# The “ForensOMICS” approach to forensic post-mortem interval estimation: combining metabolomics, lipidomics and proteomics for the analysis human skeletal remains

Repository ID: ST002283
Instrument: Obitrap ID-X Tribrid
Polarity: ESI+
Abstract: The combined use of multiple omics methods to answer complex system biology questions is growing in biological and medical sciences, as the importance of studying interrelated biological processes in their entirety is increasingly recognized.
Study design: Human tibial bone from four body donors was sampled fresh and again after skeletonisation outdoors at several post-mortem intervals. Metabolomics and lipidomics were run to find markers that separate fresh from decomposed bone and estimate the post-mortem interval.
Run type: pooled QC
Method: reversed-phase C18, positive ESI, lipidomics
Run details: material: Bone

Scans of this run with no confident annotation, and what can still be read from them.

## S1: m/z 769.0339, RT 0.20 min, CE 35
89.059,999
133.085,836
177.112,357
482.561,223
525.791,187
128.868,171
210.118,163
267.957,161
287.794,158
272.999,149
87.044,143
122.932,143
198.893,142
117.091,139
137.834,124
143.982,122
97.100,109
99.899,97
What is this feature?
By mass alone: 133.085 C6H13O3+, 117.091 C6H13O2+, 97.100 C7H13+, 89.059 C4H9O2+, 87.044 C4H7O2+.

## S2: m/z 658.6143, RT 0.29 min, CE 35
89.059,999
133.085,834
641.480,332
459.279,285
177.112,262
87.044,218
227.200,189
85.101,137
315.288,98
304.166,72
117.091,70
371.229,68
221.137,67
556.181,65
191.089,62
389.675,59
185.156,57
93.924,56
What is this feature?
By mass alone: 133.085 C6H13O3+, 117.091 C6H13O2+, 89.059 C4H9O2+, 87.044 C4H7O2+, 85.101 C6H13+.

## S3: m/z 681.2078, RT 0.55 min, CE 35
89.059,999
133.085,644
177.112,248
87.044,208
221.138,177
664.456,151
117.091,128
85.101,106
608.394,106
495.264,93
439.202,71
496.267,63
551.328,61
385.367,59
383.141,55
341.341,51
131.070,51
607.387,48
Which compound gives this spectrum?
By mass alone: 133.085 C6H13O3+, 131.070 C6H11O3+, 117.091 C6H13O2+, 89.059 C4H9O2+, 87.044 C4H7O2+, 85.101 C6H13+.
